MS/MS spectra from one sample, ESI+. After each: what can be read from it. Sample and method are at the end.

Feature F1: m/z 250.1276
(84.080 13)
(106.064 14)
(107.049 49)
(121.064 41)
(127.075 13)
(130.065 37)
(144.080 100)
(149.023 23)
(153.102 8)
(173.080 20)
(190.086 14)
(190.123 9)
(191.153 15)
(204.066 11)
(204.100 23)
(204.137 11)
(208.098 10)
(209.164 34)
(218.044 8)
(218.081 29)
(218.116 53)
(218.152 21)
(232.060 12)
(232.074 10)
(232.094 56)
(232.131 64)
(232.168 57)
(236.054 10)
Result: By mass alone: 173.080 C8H13O4+, 153.102 C8H13N2O+, 127.075 C7H11O2+, 84.080 C5H10N+. It comes off at 3.6 min.

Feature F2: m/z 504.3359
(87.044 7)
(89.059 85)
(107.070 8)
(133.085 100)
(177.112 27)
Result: Fragment formulas: 133.085 C6H13O3+, 89.059 C4H9O2+. [M+NH4]+ of C22H46O11; best candidate, uncertain: CCOCCOCCOCCOCCOCCOCCOCCOCCOCCOCCO. Class: Organooxygen compounds. It comes off at 3.6 min.
Possible structures for C22H46O11 [M+NH4]+ (probability): CCOCCOCCOCCOCCOCCOCCOCCOCCOCCOCCO, p=64%; OCCOCCOCCOCCOCCCCOCCOCCOCCOCCOCCO, p=3%; something else, p=33%

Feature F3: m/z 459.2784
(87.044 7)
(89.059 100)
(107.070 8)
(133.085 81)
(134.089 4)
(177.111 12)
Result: Fragment formulas: 177.111 C8H17O4+, 133.085 C6H13O3+, 89.059 C4H9O2+. Likely decaethylene glycol, OCCOCCOCCOCCOCCOCCOCCOCCOCCOCCO (C20H42O11, [M+H]+). Class: Organooxygen compounds. It comes off at 3.7 min.
Possible structures for C20H42O11 [M+H]+ (probability): decaethylene glycol, OCCOCCOCCOCCOCCOCCOCCOCCOCCOCCO, p=72%; something else, p=28%

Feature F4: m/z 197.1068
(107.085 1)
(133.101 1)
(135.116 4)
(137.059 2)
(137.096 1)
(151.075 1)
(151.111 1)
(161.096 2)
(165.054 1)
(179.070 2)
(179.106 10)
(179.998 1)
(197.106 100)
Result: By mass alone: 135.116 C10H15+, 133.101 C10H13+, 107.085 C8H11+. It comes off at 4.0 min.

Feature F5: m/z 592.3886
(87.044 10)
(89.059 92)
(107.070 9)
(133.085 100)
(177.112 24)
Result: Likely formula C26H54O13 ([M+NH4]+, ion C26H58NO13+). It comes off at 4.0 min.
Possible structures for C26H54O13 [M+NH4]+ (probability): CCOCCOCCOCCOCCOCCOCCOCCOCCOCCOCCOCCOCCO, p=43%; OCCOCCOCCOCCOCCOCCCCOCCOCCOCCOCCOCCOCCO, p=5%; something else, p=52%

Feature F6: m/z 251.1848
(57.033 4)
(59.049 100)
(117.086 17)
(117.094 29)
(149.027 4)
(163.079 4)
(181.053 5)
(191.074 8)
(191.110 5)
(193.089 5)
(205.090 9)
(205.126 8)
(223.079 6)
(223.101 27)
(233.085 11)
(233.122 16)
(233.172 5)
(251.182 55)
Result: Likely formula C12H26O5 ([M+H]+, ion C12H27O5+). It comes off at 4.2 min.

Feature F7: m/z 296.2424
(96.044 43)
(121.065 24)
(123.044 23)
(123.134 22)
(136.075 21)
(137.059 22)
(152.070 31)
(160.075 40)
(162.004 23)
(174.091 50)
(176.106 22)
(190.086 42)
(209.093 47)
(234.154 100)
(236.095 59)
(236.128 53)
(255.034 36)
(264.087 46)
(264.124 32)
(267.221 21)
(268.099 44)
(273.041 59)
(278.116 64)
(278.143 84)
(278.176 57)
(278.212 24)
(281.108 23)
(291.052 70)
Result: Tentative composition C14H34NO5+. The call may need more than this one scan. It comes off at 4.2 min.

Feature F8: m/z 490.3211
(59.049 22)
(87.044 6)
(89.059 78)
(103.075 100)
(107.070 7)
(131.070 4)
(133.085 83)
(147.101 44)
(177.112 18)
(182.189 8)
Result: Likely COCCOCCOCCOCCOCCOCCOCCOCCOCCOCCO (C21H44O11, [M+NH4]+). It comes off at 4.2 min.
Possible structures for C21H44O11 [M+NH4]+ (probability): COCCOCCOCCOCCOCCOCCOCCOCCOCCOCCO, p=75%; something else, p=25%

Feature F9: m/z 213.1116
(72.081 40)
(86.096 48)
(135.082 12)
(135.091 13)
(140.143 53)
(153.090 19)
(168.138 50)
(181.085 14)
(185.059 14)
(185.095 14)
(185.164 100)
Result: Neutral losses: CH4O to 181.085, C2H4O2 to 153.090. It comes off at 4.3 min.

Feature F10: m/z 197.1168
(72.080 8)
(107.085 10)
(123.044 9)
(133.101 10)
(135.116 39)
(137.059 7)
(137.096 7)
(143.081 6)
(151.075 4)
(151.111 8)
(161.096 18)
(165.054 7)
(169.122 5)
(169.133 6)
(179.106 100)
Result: Peaks explained: 179.106 C11H15O2+, 161.096 C11H13O+, 135.116 C10H15+, 133.101 C10H13+, 123.044 C7H7O2+, 107.085 C8H11+. Likely Loliolide, CC1(C)CC(O)CC2(C)OC(=O)C=C12 (C11H16O3, [M+H]+). Class: Benzofurans. It comes off at 4.3 min.
Possible structures for C11H16O3 [M+H]+ (probability): Loliolide, CC1(C)CC(O)CC2(C)OC(=O)C=C12, p=82%; something else, p=18%

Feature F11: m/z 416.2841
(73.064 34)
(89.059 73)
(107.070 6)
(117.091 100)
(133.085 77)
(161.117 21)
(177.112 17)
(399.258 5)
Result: Fragment formulas: 133.085 C6H13O3+, 117.091 C6H13O2+. Likely 3,6,9,12,15,18,21,24-octaoxahexacosan-1-ol, CCOCCOCCOCCOCCOCCOCCOCCOCCO (C18H38O9, [M+NH4]+). It comes off at 4.3 min.
Possible structures for C18H38O9 [M+NH4]+ (probability): 3,6,9,12,15,18,21,24-octaoxahexacosan-1-ol, CCOCCOCCOCCOCCOCCOCCOCCOCCO, p=74%; something else, p=26%

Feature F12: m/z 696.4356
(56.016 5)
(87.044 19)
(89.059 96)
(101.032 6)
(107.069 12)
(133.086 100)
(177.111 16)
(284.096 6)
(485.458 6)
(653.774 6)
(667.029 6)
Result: Likely HO-PEG15-OH, OCCOCCOCCOCCOCCOCCOCCOCCOCCOCCOCCOCCOCCOCCOCCO (C30H62O16, [M+NH4]+). Class: Organooxygen compounds. It comes off at 4.4 min.
Possible structures for C30H62O16 [M+NH4]+ (probability): HO-PEG15-OH, OCCOCCOCCOCCOCCOCCOCCOCCOCCOCCOCCOCCOCCOCCOCCO, p=88%; something else, p=12%

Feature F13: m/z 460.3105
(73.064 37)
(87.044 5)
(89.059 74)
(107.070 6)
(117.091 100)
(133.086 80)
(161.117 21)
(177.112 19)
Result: Fragments: 133.086 C6H13O3+, 117.091 C6H13O2+. Likely PEG-10EO, CCOCCOCCOCCOCCOCCOCCOCCOCCOCCO (C20H42O10, [M+NH4]+). It comes off at 4.5 min.
Possible structures for C20H42O10 [M+NH4]+ (probability): PEG-10EO, CCOCCOCCOCCOCCOCCOCCOCCOCCOCCO, p=74%; something else, p=26%

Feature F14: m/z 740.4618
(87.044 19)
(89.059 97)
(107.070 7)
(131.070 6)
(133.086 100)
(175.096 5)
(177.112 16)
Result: Likely HO-PEG16-OH, OCCOCCOCCOCCOCCOCCOCCOCCOCCOCCOCCOCCOCCOCCOCCOCCO (C32H66O17, [M+NH4]+). It comes off at 4.6 min.
Possible structures for C32H66O17 [M+NH4]+ (probability): HO-PEG16-OH, OCCOCCOCCOCCOCCOCCOCCOCCOCCOCCOCCOCCOCCOCCOCCOCCO, p=83%; something else, p=17%

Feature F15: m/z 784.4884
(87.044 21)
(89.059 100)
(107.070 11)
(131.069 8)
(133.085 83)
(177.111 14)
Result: Likely HO-PEG17-OH, OCCOCCOCCOCCOCCOCCOCCOCCOCCOCCOCCOCCOCCOCCOCCOCCOCCO (C34H70O18, [M+NH4]+). It comes off at 4.6 min.
Possible structures for C34H70O18 [M+NH4]+ (probability): HO-PEG17-OH, OCCOCCOCCOCCOCCOCCOCCOCCOCCOCCOCCOCCOCCOCCOCCOCCOCCO, p=87%; something else, p=13%

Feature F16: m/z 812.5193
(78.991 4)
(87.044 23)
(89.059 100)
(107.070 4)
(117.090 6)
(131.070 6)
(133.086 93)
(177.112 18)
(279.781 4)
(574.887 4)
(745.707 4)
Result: Fragments: 133.086 C6H13O3+, 89.059 C4H9O2+. Likely formula C36H74O18 ([M+NH4]+, ion C36H78NO18+). It comes off at 4.7 min.
Possible structures for C36H74O18 [M+NH4]+ (probability): CCC(COCCOCCOCCOCCOCCO)(COCCOCCOCCOCCOCCO)COCCOCCOCCOCCOCCO, p=30%; CCC(COCCOCCOCCOCCO)(COCCOCCOCCOCCO)COCCOCCOCCOCCOCCOCCOCCO (in silico), p=5%; CCC(CO)(COCCOCCOCCOCCOCCOCCOCCO)COCCOCCOCCOCCOCCOCCOCCOCCO (in silico), p=4%; something else, p=61%

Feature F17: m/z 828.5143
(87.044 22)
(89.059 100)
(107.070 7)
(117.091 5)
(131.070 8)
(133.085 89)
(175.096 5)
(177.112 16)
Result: Assigned ions: 177.112 C8H17O4+, 133.085 C6H13O3+, 89.059 C4H9O2+, 87.044 C4H7O2+. Likely OCCOCCOCCOCCOCCOCCOCCOCCOCCOCCOCCOCCOCCOCCOCCOCCOCCOCCO (C36H74O19, [M+NH4]+). It comes off at 4.8 min.
Possible structures for C36H74O19 [M+NH4]+ (probability): OCCOCCOCCOCCOCCOCCOCCOCCOCCOCCOCCOCCOCCOCCOCCOCCOCCOCCO, p=70%; something else, p=30%

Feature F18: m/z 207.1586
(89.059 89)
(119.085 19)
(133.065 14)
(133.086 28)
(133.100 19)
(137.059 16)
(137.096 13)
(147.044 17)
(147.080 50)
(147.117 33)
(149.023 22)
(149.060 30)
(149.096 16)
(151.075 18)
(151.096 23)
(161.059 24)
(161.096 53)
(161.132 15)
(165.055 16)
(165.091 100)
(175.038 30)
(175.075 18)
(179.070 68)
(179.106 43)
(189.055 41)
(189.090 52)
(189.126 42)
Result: Ion formula C10H23O4+; adduct and structure open. This scan alone may not settle the call. It comes off at 4.8 min.

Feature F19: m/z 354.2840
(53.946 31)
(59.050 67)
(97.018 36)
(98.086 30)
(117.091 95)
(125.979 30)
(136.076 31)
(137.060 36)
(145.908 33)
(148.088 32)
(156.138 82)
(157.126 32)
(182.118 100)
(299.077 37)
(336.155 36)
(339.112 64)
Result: Ion formula C17H40NO6+; adduct and structure open. This scan alone may not settle the call. It comes off at 4.9 min.

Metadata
Source given for the study: environmental samples
Instrument: LTQ Orbitrap Elite
Material: sea spray aerosol on filter
Study: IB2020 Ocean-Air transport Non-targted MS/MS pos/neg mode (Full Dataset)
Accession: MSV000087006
